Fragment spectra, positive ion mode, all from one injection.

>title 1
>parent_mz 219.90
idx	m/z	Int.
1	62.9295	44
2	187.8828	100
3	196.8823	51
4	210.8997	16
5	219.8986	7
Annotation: Reads as inorganic or metal-containing ion. Retention 680 s.

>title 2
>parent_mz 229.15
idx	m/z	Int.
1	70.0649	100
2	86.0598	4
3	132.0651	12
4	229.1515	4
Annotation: Formula: undetermined. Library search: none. Retention 680 s.

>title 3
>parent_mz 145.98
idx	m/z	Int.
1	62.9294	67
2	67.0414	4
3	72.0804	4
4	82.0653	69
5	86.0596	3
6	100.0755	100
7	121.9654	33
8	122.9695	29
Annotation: Reads as inorganic or metal-containing ion. Retention 680 s.

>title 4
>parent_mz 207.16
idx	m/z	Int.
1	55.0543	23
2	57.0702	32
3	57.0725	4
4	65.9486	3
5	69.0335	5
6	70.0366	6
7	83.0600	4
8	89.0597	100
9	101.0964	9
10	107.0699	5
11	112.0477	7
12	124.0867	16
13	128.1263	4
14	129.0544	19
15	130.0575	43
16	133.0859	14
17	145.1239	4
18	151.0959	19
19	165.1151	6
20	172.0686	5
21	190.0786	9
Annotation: Low-mass fragments fit 133.0859 C6H13O3+, 124.0867 C6H10N3+, 107.0699 C4H11O3+, 101.0964 C6H13O+, 89.0597 C4H9O2+, 57.0702 C4H9+. Formula: undetermined. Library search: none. Retention 681 s.

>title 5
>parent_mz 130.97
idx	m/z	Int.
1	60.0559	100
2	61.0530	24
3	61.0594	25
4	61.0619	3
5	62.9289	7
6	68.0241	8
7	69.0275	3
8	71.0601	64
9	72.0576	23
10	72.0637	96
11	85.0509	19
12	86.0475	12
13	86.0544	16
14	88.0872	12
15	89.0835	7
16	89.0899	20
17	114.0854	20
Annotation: Reads as inorganic or metal-containing ion. This scan alone may not settle the call. Retention 682 s.

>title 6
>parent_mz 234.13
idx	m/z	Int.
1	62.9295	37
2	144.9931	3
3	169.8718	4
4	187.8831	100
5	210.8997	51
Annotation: Reads as inorganic or metal-containing ion. Retention 682 s.

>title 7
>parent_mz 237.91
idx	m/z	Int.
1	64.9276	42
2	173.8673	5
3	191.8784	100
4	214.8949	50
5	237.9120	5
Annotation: Reads as inorganic or metal-containing ion. Retention 682 s.

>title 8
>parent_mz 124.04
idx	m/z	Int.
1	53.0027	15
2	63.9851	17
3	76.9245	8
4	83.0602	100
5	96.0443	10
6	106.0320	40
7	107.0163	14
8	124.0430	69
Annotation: Low-mass fragments fit 96.0443 C5H6NO+. Formula: undetermined. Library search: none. Retention 683 s.

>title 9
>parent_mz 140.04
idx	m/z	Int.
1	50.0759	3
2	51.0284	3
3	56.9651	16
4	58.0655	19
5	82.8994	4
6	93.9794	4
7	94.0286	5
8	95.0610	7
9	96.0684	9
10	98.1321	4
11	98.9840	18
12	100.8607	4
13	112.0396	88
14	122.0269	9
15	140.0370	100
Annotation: Low-mass fragments fit 58.0655 C3H8N+. Formula: undetermined. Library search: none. Retention 683 s.

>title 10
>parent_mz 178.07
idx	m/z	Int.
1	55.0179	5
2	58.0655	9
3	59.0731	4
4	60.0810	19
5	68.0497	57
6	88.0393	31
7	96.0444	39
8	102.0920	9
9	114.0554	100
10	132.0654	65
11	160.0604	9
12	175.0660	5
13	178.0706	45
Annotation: Low-mass fragments fit 160.0604 C6H10NO4+, 132.0654 C5H10NO3+, 114.0554 C5H8NO2+, 88.0393 C3H6NO2+, 68.0497 C4H6N+, 60.0810 C3H10N+, 58.0655 C3H8N+. Formula: undetermined. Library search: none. Retention 683 s.

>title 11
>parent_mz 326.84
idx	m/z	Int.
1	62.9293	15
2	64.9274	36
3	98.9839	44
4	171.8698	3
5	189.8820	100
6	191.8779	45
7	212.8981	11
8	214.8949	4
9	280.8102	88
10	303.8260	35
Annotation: Reads as inorganic or metal-containing ion. Retention 683 s.

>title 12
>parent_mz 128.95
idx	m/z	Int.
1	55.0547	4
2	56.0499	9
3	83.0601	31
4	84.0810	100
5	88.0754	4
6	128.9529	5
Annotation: Formula: undetermined. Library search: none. Retention 684 s.

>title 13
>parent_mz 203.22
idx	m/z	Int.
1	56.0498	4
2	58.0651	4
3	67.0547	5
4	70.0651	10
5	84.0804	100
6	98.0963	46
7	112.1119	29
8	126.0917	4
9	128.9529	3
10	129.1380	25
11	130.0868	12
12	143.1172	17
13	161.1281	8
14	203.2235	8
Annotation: Formula: undetermined. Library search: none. Retention 684 s.

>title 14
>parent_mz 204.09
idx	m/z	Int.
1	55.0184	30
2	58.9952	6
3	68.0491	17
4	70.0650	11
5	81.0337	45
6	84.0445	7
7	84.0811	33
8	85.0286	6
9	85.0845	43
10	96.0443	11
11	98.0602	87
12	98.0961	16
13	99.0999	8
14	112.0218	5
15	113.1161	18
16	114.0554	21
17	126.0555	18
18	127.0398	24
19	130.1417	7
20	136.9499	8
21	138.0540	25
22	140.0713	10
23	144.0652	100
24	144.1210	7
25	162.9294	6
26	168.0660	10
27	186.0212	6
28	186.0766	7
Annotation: Low-mass fragments fit 98.0961 C6H12N+, 98.0602 C5H8NO+, 96.0443 C5H6NO+, 84.0811 C5H10N+, 84.0445 C4H6NO+, 81.0337 C5H5O+, 70.0650 C4H8N+, 68.0491 C4H6N+. Formula: undetermined. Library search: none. Retention 685 s.

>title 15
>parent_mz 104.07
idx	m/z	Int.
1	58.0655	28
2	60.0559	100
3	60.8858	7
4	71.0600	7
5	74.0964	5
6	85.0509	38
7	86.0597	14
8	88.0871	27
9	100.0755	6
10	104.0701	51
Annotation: Low-mass fragments fit 86.0597 C4H8NO+, 58.0655 C3H8N+. Formula: undetermined. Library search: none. Retention 685 s.

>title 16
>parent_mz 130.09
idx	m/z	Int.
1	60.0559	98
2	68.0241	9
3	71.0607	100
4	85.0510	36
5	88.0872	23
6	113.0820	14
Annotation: Formula: undetermined. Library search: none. Retention 686 s.

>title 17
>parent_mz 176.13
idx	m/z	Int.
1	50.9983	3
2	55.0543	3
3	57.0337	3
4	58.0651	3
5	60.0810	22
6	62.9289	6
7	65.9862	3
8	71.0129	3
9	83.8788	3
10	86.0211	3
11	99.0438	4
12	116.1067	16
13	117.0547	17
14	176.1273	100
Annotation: Low-mass fragments fit 117.0547 C5H9O3+, 60.0810 C3H10N+, 58.0651 C3H8N+, 57.0337 C3H5O+, 55.0543 C4H7+. Formula: undetermined. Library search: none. Retention 686 s.

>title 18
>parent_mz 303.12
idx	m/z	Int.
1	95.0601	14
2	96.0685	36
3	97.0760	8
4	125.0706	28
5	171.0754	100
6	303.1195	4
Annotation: Low-mass fragments fit 125.0706 C6H9N2O+, 97.0760 C5H9N2+, 95.0601 C5H7N2+. Formula: undetermined. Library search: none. Retention 686 s.

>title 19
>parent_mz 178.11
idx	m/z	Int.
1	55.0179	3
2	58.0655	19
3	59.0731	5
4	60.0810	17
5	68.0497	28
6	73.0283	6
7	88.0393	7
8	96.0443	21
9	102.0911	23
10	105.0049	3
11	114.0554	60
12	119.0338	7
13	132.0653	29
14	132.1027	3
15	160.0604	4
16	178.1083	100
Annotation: Low-mass fragments fit 60.0810 C3H10N+, 58.0655 C3H8N+. Formula: undetermined. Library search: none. Retention 687 s.

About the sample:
Sample origin: Homo sapiens
Acquired on: Q Exactive
Sample: method: pHILIC, Q Exactive, positive mode MS/MS; smoking: NonSmoker; extract: chloroform/methanol/water (1:3:1); material: urine; clinical group: resistant hypertension patients
Data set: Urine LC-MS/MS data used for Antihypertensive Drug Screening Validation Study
